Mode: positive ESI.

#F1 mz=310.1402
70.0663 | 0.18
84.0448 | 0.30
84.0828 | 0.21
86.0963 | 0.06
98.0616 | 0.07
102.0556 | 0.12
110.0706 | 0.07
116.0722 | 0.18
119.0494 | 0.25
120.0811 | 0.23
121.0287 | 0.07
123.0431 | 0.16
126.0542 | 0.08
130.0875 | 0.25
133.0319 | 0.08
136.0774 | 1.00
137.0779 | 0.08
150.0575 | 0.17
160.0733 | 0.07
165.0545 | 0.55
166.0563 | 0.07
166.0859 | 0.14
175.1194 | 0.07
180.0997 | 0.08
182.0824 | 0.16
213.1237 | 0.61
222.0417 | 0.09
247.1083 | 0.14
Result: Composition C14H20N3O5+; not identified further. Class: Carboxylic acids and derivatives. Confidence 1.00. RT = 0.7 min.
Fragment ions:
247.1083 = C13H15N2O3+ loss of CH5NO2
213.1237 = C10H17N2O3+ loss of C4H3NO2
182.0824 = C9H12NO3+
166.0859 = C9H12NO2+
165.0545 = C9H9O3+
130.0875 = C6H12NO2+
123.0431 = C5H5N3O+•
121.0287 = C7H5O2+
120.0811 = C8H10N+
119.0494 = C8H7O+
110.0706 = C5H8N3+
102.0556 = C4H8NO2+
86.0963 = C5H12N+
84.0448 = C4H6NO+

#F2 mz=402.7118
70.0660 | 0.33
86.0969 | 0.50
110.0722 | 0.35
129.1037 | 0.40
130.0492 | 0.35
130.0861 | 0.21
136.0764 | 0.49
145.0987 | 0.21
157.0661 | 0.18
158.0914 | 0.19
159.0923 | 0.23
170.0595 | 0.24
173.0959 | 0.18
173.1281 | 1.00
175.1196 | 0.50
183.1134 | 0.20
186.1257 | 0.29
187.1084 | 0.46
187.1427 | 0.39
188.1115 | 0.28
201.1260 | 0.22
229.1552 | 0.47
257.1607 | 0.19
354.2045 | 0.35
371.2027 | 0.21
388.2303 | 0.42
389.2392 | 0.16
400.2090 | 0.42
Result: By mass alone: 159.0923 C10H11N2+, 136.0764 C8H10NO+, 86.0969 C5H12N+, 70.0660 C4H8N+. Commonly read as 159.0923 (tryptophan immonium), 136.0764 (tyrosine immonium), 86.0969 (leucine or isoleucine immonium), though other structures fit. No formula scored well. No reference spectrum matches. RT = 2.7 min

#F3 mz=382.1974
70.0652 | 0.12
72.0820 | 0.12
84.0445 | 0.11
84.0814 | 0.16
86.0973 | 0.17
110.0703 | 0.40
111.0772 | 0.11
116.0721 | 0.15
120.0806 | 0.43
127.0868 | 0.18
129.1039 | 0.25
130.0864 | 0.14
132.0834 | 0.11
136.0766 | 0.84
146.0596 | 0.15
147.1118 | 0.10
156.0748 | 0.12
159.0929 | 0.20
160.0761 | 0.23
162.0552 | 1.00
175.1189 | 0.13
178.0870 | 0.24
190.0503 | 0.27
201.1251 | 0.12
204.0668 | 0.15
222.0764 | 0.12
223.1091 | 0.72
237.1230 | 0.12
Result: Tentative composition C16H29N3NaO6+. This ion alone may not settle the call. Confidence 0.70. RT = 3.0 min.
Fragment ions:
204.0668 = C11H10NO3+
190.0503 = C10H8NO3+
178.0870 = C10H12NO2+
162.0552 = C9H8NO2+
160.0761 = C10H10NO+
159.0929 = C10H11N2+
156.0748 = C4H11N3NaO2+
146.0596 = C9H8NO+
136.0766 = C8H10NO+
130.0864 = C6H12NO2+
127.0868 = C6H11N2O+
120.0806 = C8H10N+
86.0973 = C5H12N+
84.0814 = C5H10N+
84.0445 = C4H6NO+
70.0652 = C4H8N+

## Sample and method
Source: Mus musculus
Mass spectrometer: maXis
Preparation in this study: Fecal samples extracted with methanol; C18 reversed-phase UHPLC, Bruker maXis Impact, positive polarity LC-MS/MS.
Material: feces
Method: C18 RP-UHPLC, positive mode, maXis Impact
Extract: methanol
Study: SEED Mouse Fecal
Repository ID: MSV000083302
